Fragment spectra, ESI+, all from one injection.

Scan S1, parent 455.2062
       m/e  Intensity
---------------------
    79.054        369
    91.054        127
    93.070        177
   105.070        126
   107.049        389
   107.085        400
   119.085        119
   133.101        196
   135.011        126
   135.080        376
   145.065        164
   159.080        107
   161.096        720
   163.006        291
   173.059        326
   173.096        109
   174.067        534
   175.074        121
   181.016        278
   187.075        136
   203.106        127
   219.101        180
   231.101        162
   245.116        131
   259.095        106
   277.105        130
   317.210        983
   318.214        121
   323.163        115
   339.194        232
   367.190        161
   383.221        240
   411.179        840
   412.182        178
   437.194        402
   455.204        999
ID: Ion formula C26H31O7+; adduct and structure open. (p = 0.98). RT = 237 s.
Fragment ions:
m/z 455.204 precursor
m/z 437.194 C26H29O6+ (loss of H2O)
m/z 411.179 C24H27O6+ (loss of C2H4O)
m/z 383.221 C24H31O4+ (loss of C2O3)
m/z 367.190 C23H27O4+ (loss of C3H4O3)
m/z 339.194 C22H27O3+
m/z 323.163 C21H23O3+
m/z 245.116 C15H17O3+
m/z 231.101 C14H15O3+
m/z 219.101 C13H15O3+
m/z 203.106 C13H15O2+
m/z 187.075 C12H11O2+
m/z 175.074 C11H11O2+
m/z 174.067 C11H10O2+•
m/z 173.096 C12H13O+
m/z 173.059 C11H9O2+
m/z 161.096 C11H13O+
m/z 159.080 C11H11O+
m/z 145.065 C10H9O+
m/z 135.080 C9H11O+
m/z 133.101 C10H13+
m/z 119.085 C9H11+
m/z 107.085 C8H11+
m/z 107.049 C7H7O+
m/z 105.070 C8H9+
m/z 93.070 C7H9+
m/z 91.054 C7H7+
m/z 79.054 C6H7+

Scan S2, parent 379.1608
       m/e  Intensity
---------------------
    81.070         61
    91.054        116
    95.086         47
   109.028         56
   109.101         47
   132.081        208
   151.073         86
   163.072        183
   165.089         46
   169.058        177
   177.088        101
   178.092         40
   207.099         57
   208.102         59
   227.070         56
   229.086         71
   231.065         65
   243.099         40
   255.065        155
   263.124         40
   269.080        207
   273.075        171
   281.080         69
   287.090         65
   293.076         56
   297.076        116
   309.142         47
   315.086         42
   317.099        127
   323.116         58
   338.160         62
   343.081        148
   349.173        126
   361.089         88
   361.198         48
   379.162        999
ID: By mass alone: 132.081 C9H10N+, 109.101 C8H13+, 109.028 C6H5O2+, 95.086 C7H11+, 91.054 C7H7+, 81.070 C6H9+. Possible markers: 91.054 (benzyl or tropylium). RT = 234 s

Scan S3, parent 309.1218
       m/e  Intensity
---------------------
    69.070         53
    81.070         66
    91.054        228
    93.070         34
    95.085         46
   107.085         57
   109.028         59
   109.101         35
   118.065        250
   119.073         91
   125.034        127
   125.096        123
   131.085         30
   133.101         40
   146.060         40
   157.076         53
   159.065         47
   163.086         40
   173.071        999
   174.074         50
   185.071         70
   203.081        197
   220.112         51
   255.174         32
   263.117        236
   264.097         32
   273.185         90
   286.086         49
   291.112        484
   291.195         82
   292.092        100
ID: Ion formula probably C18H17N2O3+. (p = 0.87). RT = 231 s.
Fragment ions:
m/z 291.112 C18H15N2O2+ (loss of H2O)
m/z 263.117 C17H15N2O+ (loss of CH2O2)
m/z 220.112 C16H14N+ (loss of C2H3NO3)
m/z 203.081 C11H11N2O2+
m/z 185.071 C11H9N2O+
m/z 173.071 C10H9N2O+
m/z 163.086 C9H11N2O+
m/z 157.076 C10H9N2+
m/z 125.034 C5H5N2O2+
m/z 118.065 C8H8N+
m/z 109.028 C6H5O2+
m/z 107.085 C8H11+
m/z 95.085 C7H11+
m/z 91.054 C7H7+
m/z 81.070 C6H9+
m/z 69.070 C5H9+

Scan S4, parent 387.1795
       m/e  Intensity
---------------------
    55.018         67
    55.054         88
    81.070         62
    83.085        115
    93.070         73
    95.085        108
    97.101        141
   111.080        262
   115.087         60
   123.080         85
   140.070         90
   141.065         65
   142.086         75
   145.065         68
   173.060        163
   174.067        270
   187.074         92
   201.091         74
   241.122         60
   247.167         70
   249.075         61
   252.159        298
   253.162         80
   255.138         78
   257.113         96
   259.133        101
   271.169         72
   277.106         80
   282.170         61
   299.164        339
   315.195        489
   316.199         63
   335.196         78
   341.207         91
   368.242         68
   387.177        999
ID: Ion formula probably C22H27O6+. (p = 0.84). RT = 253 s.
Fragment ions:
m/z 387.177 precursor
m/z 315.195 C20H27O3+ (loss of C2O3)
m/z 299.164 C19H23O3+ (loss of C3H4O3)
m/z 277.106 C15H17O5+
m/z 271.169 C18H23O2+
m/z 259.133 C16H19O3+
m/z 255.138 C17H19O2+
m/z 249.075 C13H13O5+
m/z 241.122 C16H17O2+
m/z 201.091 C13H13O2+
m/z 187.074 C12H11O2+
m/z 174.067 C11H10O2+•
m/z 173.060 C11H9O2+
m/z 145.065 C10H9O+
m/z 123.080 C8H11O+
m/z 111.080 C7H11O+
m/z 97.101 C7H13+
m/z 95.085 C7H11+
m/z 93.070 C7H9+
m/z 83.085 C6H11+
m/z 81.070 C6H9+
m/z 55.054 C4H7+
m/z 55.018 C3H3O+

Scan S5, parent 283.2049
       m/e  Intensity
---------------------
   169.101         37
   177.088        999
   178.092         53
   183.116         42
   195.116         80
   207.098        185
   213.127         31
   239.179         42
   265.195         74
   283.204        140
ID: Ion formula probably C20H27O+. Much of the strong signal is not assigned to this ion. RT = 260 s

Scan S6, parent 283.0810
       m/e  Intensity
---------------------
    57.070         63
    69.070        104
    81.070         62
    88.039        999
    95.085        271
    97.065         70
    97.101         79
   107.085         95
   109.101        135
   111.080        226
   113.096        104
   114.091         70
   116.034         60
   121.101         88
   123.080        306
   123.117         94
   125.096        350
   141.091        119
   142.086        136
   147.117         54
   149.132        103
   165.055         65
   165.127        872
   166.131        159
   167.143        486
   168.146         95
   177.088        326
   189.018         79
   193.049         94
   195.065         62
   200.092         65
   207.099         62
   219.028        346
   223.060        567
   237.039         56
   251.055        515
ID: Ion formula probably C13H15O7+. Another ion of the same compound would help confirm this. RT = 226 s

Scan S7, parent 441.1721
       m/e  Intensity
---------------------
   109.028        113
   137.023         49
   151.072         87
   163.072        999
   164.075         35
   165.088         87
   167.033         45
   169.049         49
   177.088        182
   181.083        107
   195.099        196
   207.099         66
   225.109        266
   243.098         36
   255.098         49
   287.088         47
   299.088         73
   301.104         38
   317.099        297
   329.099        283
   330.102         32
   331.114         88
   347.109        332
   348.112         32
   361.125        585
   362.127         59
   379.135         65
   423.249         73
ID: By mass alone: 109.028 C6H5O2+. RT = 246 s

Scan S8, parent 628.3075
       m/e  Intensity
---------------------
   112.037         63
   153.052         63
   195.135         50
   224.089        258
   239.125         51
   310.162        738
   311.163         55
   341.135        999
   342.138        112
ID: Ranked ion formulas (unconfirmed): C32H47NNaO10+, score 0.35. RT = 218 s

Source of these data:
Sample origin: Alternaria
Instrument: Q Exactive
Study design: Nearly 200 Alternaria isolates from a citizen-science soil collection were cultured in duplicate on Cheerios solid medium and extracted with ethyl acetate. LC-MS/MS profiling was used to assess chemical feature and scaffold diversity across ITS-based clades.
Extract: ethyl acetate
Time: 3 weeks
Method: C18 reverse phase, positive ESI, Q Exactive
Material: fungal culture extract
Data set: Chemical and Genetic Fungal Diversity
Keywords: LCMS, ALTERNARIA
Repository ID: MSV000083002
